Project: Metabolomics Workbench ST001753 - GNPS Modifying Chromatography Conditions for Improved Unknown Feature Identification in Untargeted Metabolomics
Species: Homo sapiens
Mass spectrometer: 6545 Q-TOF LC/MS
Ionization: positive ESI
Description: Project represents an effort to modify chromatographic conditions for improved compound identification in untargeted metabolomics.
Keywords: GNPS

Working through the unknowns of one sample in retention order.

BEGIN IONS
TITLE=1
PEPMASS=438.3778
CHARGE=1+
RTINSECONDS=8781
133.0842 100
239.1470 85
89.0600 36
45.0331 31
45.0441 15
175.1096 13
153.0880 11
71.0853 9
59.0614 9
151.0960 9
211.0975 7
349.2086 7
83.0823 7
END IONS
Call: Fragments with one fitting formula: 89.0600 C4H9O2+, 71.0853 C5H11+, 59.0614 C2H7N2+, 45.0331 C2H5O+. Commonly read as 89.0600 (polyethylene glycol unit), though other structures fit.

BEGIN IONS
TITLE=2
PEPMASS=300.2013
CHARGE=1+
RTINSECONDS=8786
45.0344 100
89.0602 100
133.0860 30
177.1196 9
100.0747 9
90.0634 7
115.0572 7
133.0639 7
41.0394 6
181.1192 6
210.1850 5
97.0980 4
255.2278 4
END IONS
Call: Likely Hexaethylene glycol, OCCOCCOCCOCCOCCOCCO (C12H26O7, [M+NH4]+). Confidence 0.88.
Candidates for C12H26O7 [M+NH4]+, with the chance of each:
Hexaethylene glycol, OCCOCCOCCOCCOCCOCCO, p=88%
not listed, p=12%
Fragment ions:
m/z 133.0860 C6H13O3+
m/z 133.0639 C9H9O+
m/z 89.0602 C4H9O2+
m/z 45.0344 C2H5O+
m/z 41.0394 C3H5+

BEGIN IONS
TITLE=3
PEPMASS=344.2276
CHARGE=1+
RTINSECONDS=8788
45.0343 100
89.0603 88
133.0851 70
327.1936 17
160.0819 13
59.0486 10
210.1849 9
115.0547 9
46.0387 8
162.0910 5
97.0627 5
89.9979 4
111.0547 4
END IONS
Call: [M+NH4]+ of C14H30O8; probably heptaethylene glycol, OCCOCCOCCOCCOCCOCCOCCO or a near isomer. Likely class: Organooxygen compounds. Confidence 0.86.
Candidates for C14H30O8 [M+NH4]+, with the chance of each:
heptaethylene glycol, OCCOCCOCCOCCOCCOCCOCCO, p=44%
not listed, p=56%
Fragment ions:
m/z 210.1849 C13H24NO+
m/z 162.0910 C10H12NO+
m/z 133.0851 C6H13O3+
m/z 115.0547 C9H7+
m/z 89.0603 C4H9O2+
m/z 59.0486 C3H7O+
m/z 45.0343 C2H5O+

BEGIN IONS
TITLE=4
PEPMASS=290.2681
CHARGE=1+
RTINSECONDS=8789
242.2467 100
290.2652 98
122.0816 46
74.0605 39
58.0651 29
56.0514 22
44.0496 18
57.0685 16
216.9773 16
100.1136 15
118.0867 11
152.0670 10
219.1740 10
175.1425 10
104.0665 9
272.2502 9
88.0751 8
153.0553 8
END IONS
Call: Tentative formulas, best first: C16H36NO3+ (score 0.52, explains 54%). If C16H36NO3+: assigned ions: 242.2467 C15H32NO+, 122.0816 C4H12NO3+, 118.0867 C5H12NO2+, 88.0751 C4H10NO+, 74.0605 C3H8NO+, 58.0651 C3H8N+, 44.0496 C2H6N+.

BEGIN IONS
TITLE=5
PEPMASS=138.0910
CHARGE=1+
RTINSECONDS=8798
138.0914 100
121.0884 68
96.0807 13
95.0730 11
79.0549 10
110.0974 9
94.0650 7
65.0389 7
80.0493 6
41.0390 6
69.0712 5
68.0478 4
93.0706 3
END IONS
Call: Likely formula C8H11NO ([M+H]+, ion C8H12NO+). Confidence 0.73.
Candidates, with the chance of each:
2,4,6-Trimethylpyridine 1-oxide, Cc1cc(C)[n+]([O-])c(C)c1 as [M+H]+, p=25%
1-hydroxy-2,4,5-trimethylpyridin-1-ium, Cc1cc(C)[n+](O)cc1C as [M]+, p=13%
1-hydroxy-2,3,6-trimethylpyridin-1-ium, Cc1ccc(C)[n+](O)c1C as [M]+, p=9%
1-hydroxy-2,3,4-trimethylpyridin-1-ium, Cc1cc[n+](O)c(C)c1C as [M]+, p=7%
2,3,5-trimethyl-1-oxidopyridin-1-ium, Cc1cc(C)c(C)[n+]([O-])c1 as [M+H]+, p=4%
not listed, p=42%
Fragment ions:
m/z 138.0914 C8H12NO+ precursor
m/z 121.0884 C8H11N+•
m/z 110.0974 C7H12N+
m/z 96.0807 C6H10N+
m/z 94.0650 C6H8N+
m/z 93.0706 C7H9+
m/z 80.0493 C5H6N+
m/z 79.0549 C6H7+
m/z 65.0389 C5H5+
m/z 41.0390 C3H5+

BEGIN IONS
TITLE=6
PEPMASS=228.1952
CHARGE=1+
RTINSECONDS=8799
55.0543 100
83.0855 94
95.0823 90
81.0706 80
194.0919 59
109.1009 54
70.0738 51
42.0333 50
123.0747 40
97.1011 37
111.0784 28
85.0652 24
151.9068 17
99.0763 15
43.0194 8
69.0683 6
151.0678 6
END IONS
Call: Composition C13H26NO2+; not identified further. This scan alone may not settle the call. Confidence 0.98.
Fragment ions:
m/z 109.1009 C8H13+
m/z 97.1011 C7H13+
m/z 85.0652 C5H9O+
m/z 83.0855 C6H11+
m/z 81.0706 C6H9+
m/z 55.0543 C4H7+
m/z 42.0333 C2H4N+

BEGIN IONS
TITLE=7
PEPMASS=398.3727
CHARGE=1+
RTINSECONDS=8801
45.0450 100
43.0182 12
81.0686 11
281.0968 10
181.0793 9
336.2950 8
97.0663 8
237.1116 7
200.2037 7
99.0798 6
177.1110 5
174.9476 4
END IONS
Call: Fragments with one fitting formula: 43.0182 C2H3O+. Tentative formulas, best first: C23H48N3O2+ (score 0.24, explains 47%).

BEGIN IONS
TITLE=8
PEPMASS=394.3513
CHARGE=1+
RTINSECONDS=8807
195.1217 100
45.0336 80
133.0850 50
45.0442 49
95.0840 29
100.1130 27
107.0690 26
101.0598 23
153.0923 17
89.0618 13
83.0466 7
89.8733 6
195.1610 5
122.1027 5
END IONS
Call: Best ion formula, uncertain: C21H48NO5+. This spectrum alone may not be enough to confirm it. Confidence 0.60.
Fragment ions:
m/z 195.1217 C8H19O5+
m/z 107.0690 C4H11O3+
m/z 101.0598 C5H9O2+
m/z 45.0336 C2H5O+

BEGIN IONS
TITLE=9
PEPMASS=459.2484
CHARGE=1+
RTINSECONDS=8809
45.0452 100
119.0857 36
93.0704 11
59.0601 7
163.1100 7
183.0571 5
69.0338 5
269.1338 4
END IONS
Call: Fragments with one fitting formula: 119.0857 C9H11+, 93.0704 C7H9+, 59.0601 C2H7N2+.

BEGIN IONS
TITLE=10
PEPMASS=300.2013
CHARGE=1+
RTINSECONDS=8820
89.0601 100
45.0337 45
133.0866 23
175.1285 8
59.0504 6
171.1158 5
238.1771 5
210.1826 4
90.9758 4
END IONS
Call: Likely Hexaethylene glycol, OCCOCCOCCOCCOCCOCCO (C12H26O7, [M+NH4]+). Confidence 0.88.
Candidates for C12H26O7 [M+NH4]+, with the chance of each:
Hexaethylene glycol, OCCOCCOCCOCCOCCOCCO, p=88%
not listed, p=12%
Fragment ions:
m/z 133.0866 C6H13O3+
m/z 89.0601 C4H9O2+
m/z 45.0337 C2H5O+

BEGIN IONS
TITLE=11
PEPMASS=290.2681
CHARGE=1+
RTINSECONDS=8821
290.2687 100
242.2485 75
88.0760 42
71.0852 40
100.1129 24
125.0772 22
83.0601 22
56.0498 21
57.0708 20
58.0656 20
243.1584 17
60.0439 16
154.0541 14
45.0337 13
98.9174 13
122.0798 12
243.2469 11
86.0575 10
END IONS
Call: Best ion formula, uncertain: C16H36NO3+. Confidence 0.86.
Fragment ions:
m/z 290.2687 C16H36NO3+ precursor
m/z 242.2485 C15H32NO+
m/z 122.0798 C4H12NO3+
m/z 100.1129 C6H14N+
m/z 88.0760 C4H10NO+
m/z 71.0852 C5H11+
m/z 60.0439 C2H6NO+
m/z 58.0656 C3H8N+
m/z 57.0708 C4H9+
m/z 56.0498 C3H6N+
m/z 45.0337 C2H5O+

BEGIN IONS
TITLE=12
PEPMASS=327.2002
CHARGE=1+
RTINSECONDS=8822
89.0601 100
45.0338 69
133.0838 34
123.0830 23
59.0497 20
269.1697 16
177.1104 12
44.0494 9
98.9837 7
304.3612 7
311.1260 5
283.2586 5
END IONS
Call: [M+H]+ of C14H30O8; best candidate, uncertain: heptaethylene glycol, OCCOCCOCCOCCOCCOCCOCCO. This ion alone may not settle the call. Confidence 0.56.
Fragment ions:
m/z 89.0601 C4H9O2+
m/z 59.0497 C3H7O+
m/z 45.0338 C2H5O+

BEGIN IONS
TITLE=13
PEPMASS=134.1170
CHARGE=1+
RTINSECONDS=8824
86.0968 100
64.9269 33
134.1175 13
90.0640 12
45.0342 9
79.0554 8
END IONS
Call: Best ion formula, uncertain: C6H16NO2+. This spectrum alone may not be enough to confirm it. Confidence 0.84.
Fragment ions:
m/z 134.1175 C6H16NO2+ precursor
m/z 86.0968 C5H12N+
m/z 45.0342 C2H5O+

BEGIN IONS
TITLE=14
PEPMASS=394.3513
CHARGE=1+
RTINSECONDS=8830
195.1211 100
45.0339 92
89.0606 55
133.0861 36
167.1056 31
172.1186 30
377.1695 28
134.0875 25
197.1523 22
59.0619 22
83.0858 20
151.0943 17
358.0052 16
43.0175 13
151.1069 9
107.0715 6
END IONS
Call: Best ion formula, uncertain: C21H48NO5+. Confidence 0.51.
Candidates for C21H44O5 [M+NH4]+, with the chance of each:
2-[2-[2-(2-tridecoxyethoxy)ethoxy]ethoxy]ethanol, CCCCCCCCCCCCCOCCOCCOCCOCCO, p=44%
not listed, p=56%
Fragment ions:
m/z 197.1523 C12H21O2+
m/z 195.1211 C8H19O5+
m/z 167.1056 C10H15O2+
m/z 83.0858 C6H11+
m/z 45.0339 C2H5O+
m/z 43.0175 C2H3O+

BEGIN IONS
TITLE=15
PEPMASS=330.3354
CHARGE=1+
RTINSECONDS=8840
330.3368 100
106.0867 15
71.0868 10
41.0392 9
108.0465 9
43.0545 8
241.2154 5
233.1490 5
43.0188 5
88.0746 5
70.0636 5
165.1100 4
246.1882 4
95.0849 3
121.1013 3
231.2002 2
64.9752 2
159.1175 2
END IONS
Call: Best ion formula, uncertain: C20H44NO2+. Confidence 0.76.
Candidates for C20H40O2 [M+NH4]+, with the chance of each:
eicosanoate, CCCCCCCCCCCCCCCCCCCC(=O)O, p=19%
ethyl stearate, CCCCCCCCCCCCCCCCCC(=O)OCC, p=5%
not listed, p=76%
Fragment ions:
m/z 330.3368 C20H44NO2+ precursor
m/z 121.1013 C9H13+
m/z 106.0867 C4H12NO2+
m/z 95.0849 C7H11+
m/z 88.0746 C4H10NO+
m/z 43.0545 C3H7+
m/z 43.0188 C2H3O+
m/z 41.0392 C3H5+

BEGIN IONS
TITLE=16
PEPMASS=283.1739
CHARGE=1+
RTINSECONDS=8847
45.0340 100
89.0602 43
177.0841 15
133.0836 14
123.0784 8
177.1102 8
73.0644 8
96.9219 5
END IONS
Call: Best ion formula, uncertain: C12H27O7+. Possibly formed in the source. Confidence 0.77.
Fragment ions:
m/z 89.0602 C4H9O2+
m/z 73.0644 C4H9O+
m/z 45.0340 C2H5O+

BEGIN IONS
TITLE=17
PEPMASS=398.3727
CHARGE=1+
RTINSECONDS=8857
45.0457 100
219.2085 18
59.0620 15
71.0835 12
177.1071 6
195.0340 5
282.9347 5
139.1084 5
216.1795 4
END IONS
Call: Tentative formulas, best first: C23H48N3O2+ (score 0.09, explains 30%).

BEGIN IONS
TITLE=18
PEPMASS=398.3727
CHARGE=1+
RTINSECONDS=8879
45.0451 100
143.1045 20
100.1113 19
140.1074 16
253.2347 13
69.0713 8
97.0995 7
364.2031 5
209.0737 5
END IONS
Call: Fragments with one fitting formula: 100.1113 C6H14N+. Tentative formulas, best first: C23H48N3O2+ (score 0.42, explains 57%).

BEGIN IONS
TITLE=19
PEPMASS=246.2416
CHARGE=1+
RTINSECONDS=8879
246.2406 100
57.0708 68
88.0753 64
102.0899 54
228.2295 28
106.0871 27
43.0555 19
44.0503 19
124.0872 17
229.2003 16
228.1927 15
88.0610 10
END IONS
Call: Best ion formula, uncertain: C14H32NO2+. This spectrum alone may not be enough to confirm it. Confidence 0.63.
Fragment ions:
m/z 246.2406 C14H32NO2+ precursor
m/z 57.0708 C4H9+

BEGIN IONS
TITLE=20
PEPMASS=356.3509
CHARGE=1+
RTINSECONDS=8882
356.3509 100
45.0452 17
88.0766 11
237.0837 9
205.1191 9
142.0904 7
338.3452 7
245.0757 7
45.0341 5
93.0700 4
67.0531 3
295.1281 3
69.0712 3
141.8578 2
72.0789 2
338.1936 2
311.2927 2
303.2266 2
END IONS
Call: Best ion formula, uncertain: C22H46NO2+.

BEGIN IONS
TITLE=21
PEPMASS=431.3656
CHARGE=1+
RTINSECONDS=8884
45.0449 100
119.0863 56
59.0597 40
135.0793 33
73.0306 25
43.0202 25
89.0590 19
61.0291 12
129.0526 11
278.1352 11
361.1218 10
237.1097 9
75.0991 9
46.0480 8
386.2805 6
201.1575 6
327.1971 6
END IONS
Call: Fragments with one fitting formula: 119.0863 C9H11+, 89.0590 C4H9O2+, 61.0291 C2H5O2+, 59.0597 C2H7N2+. Commonly read as 89.0590 (polyethylene glycol unit), though other structures fit. Tentative formulas, best first: C27H47N2O2+ (score 0.12, explains 48%).

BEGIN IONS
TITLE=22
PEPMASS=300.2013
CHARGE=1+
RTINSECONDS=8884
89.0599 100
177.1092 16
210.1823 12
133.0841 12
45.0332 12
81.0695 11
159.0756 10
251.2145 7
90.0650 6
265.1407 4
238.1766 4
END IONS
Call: Likely Hexaethylene glycol, OCCOCCOCCOCCOCCOCCO (C12H26O7, [M+NH4]+). This scan alone may not settle the call. Confidence 0.85.
Candidates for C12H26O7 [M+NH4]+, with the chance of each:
Hexaethylene glycol, OCCOCCOCCOCCOCCOCCO, p=85%
not listed, p=15%
Fragment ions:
m/z 89.0599 C4H9O2+
m/z 81.0695 C6H9+
m/z 45.0332 C2H5O+

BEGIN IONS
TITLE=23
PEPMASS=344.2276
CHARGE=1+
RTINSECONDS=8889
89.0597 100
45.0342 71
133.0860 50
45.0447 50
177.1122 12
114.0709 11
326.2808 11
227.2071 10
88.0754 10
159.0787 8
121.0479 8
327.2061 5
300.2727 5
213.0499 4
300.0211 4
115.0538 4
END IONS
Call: Fragments with one fitting formula: 89.0597 C4H9O2+, 88.0754 C4H10NO+, 45.0342 C2H5O+. Commonly read as 89.0597 (polyethylene glycol unit), though other structures fit.

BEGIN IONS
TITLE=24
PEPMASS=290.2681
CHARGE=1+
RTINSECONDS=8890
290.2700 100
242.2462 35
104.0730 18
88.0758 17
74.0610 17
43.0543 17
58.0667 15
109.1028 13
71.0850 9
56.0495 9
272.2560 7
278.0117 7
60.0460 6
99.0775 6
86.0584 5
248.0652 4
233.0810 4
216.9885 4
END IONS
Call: Composition C16H36NO3+; not identified further. This scan alone may not settle the call. Confidence 0.92.
Fragment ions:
m/z 290.2700 C16H36NO3+ precursor
m/z 242.2462 C15H32NO+
m/z 88.0758 C4H10NO+
m/z 74.0610 C3H8NO+
m/z 71.0850 C5H11+
m/z 56.0495 C3H6N+
m/z 43.0543 C3H7+

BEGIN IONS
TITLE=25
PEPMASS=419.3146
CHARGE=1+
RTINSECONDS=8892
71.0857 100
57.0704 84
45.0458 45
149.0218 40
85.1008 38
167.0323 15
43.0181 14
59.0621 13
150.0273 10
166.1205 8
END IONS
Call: Best ion formula, uncertain: C26H43O4+. This spectrum alone may not be enough to confirm it. Confidence 0.73.
Fragment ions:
m/z 85.1008 C6H13+
m/z 71.0857 C5H11+
m/z 57.0704 C4H9+
m/z 43.0181 C2H3O+
